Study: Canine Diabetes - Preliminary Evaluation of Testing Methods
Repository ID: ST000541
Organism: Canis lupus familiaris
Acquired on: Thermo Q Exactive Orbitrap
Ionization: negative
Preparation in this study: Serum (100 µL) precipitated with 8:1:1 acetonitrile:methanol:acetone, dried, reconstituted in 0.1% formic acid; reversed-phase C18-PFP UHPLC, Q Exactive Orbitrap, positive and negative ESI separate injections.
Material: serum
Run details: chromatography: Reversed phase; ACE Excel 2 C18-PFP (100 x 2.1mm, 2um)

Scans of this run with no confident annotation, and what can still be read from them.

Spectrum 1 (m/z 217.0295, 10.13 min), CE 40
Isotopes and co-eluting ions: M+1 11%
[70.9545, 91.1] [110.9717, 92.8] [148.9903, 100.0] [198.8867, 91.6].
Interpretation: Likely inorganic or metal-containing ion. Estimated probability 0.65.

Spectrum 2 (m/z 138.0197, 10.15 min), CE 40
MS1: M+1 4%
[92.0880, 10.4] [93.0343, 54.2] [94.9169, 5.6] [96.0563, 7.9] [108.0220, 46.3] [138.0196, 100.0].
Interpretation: C6H4NO3-; most likely C6H5NO3 as [M-H]-. No structure assigned.

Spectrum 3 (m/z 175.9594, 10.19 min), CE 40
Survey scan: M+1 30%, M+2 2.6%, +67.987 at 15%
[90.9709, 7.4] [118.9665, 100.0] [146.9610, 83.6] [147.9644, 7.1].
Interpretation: Likely inorganic or metal-containing ion. Estimated probability 0.80.

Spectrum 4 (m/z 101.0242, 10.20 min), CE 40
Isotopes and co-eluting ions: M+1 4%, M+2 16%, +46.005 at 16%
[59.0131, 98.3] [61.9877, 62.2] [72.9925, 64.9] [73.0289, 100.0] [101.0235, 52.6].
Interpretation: Neutral losses: CO to 73.0289, C2H4 to 72.9925, C2H2O to 59.0131. Main product ions: 73.0289 C3H5O2-, 72.9925 C2HO3-, 59.0131 C2H3O2-. Tentative composition C4H5O3-. Estimated probability 0.82.

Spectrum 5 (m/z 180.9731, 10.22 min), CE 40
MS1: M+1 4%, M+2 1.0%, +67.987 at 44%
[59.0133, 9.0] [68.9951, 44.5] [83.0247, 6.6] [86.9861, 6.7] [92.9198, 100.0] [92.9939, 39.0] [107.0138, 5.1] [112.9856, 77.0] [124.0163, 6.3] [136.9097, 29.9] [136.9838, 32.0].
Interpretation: Likely inorganic or metal-containing ion. Estimated probability 0.80.

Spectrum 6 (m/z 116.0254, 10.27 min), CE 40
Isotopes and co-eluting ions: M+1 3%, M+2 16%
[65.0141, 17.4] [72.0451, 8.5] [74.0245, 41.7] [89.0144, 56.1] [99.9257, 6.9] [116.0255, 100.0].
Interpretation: Neutral losses: HCN to 89.0144. C6H2N3-; most likely C6H3N3 as [M-H]-. No structure assigned.

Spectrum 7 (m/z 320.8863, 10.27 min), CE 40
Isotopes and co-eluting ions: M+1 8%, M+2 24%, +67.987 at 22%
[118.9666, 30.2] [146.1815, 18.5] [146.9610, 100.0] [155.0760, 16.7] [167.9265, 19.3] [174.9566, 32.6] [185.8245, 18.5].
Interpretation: Likely inorganic or metal-containing ion. This scan alone may not settle the call. Estimated probability 0.78.

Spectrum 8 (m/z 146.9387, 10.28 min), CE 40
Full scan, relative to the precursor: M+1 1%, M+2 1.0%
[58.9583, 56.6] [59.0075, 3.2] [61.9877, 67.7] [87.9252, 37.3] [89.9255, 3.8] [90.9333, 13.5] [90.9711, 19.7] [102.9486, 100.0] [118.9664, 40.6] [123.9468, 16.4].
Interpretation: Likely inorganic or metal-containing ion. Estimated probability 0.80.
